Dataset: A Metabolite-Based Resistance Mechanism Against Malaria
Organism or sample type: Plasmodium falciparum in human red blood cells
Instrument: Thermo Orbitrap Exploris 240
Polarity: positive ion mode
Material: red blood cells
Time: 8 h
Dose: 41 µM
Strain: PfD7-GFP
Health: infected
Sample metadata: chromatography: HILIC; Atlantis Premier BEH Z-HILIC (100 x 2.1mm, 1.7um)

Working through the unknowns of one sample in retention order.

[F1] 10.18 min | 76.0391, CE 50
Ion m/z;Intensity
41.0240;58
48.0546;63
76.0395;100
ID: Ion formula probably C2H6NO2+. A better scan would help confirm this. Some main peaks are unassigned, so the spectrum may be mixed.

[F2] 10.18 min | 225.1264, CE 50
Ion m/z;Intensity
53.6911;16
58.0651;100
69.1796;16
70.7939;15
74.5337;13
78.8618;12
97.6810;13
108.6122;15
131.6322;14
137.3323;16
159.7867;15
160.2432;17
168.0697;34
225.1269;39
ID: The ion is C8H21N2O3S+.

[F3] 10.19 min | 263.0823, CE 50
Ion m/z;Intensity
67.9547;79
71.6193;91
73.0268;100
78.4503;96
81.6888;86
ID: The ion is C8H20KN2O3S+. This ion alone may not settle the call. Some main peaks are unassigned, so the spectrum may be mixed.

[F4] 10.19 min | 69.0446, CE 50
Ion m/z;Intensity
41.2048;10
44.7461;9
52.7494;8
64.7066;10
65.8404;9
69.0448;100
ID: The ion is C3H5N2+. This ion alone may not settle the call.

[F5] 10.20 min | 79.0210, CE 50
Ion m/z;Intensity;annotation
44.8060;7;
47.7802;7;
61.0107;11;C2H5S+
63.9978;18;
71.6648;8;
79.0211;100;C2H7OS+ precursor
ID: [M+H]+ of C2H6OS, probably Dimethyl sulfoxide, C[S+](C)[O-].
Ranked candidates for C2H6OS [M+H]+: Dimethyl sulfoxide, C[S+](C)[O-] 0.90; other 0.10

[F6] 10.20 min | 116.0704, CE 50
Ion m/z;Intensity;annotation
42.9488;7;
43.0178;24;C2H3O+
70.0289;11;C3H4NO+
70.0651;100;C4H8N+ pyrrolinium (proline/pyrrolidine immonium)
72.0807;62;C4H10N+
73.0843;10;
74.0237;17;C2H4NO2+
94.0888;9;
98.0966;18;
116.0709;34;C5H10NO2+ precursor
ID: [M+H]+ of C5H9NO2, probably Proline, O=C(O)C1CCCN1. The spectrum may be mixed.
Ranked candidates for C5H9NO2 [M+H]+: Proline, O=C(O)C1CCCN1 0.90; other 0.10

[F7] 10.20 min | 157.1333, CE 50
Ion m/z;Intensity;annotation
89.8735;63;
95.9576;67;
100.0085;58;
113.1069;100;C6H13N2+
114.0914;97;C6H12NO+
ID: Ion C8H17N2O+, likely [M+H]+ of C8H16N2O; structure open.

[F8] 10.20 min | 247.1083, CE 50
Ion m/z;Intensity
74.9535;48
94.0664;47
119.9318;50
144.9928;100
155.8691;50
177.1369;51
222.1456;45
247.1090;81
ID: The ion is C8H20N2NaO3S+. This ion alone may not settle the call.

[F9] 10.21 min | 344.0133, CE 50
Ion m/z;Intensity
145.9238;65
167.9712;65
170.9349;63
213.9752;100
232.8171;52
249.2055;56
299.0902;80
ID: Reads as inorganic or metal-containing ion.

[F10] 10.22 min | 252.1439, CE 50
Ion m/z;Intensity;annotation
56.8588;15;
63.4424;20;
103.0549;14;C8H7+
104.1066;100;C5H14NO+
116.3239;16;
123.5306;17;
252.1442;31;C10H22NO6+ precursor
ID: Ion formula probably C10H22NO6+. A better scan would help confirm this.

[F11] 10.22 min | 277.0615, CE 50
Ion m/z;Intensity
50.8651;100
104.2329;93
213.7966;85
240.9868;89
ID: The ion is C8H18KN2O4S+. This ion alone may not settle the call. Some main peaks are unassigned, so the spectrum may be mixed.

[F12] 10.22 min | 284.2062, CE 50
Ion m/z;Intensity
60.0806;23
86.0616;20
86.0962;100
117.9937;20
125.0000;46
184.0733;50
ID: Not annotated. The spectrum may be mixed.

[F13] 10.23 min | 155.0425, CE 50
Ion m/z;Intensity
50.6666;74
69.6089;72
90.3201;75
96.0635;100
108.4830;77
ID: The ion is C4H8N2NaO3+. This ion alone may not settle the call. Some main peaks are unassigned, so the spectrum may be mixed.

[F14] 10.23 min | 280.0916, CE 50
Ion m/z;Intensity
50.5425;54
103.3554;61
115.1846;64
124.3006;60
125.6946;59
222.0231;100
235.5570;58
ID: The ion is C8H20NNaO6P+. A better scan would help confirm this. Some main peaks are unassigned, so the spectrum may be mixed.

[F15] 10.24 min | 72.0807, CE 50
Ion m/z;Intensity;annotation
44.0495;21;C2H6N+
45.6208;6;
46.2556;6;
52.0726;6;
55.0542;36;C4H7+
57.0572;8;
57.1501;5;
58.6213;6;
72.0807;100;C4H10N+ precursor
ID: Ion C4H10N+, likely [M+H]+ of C4H9N; structure open.
Ranked candidates: Pyrrolidine, C1CCNC1 as [M+H]+ 0.21; 1-amino-2-methylpropan-2-ol, CC(C)(O)CN as [M+H-H2O]+ 0.05; other 0.74
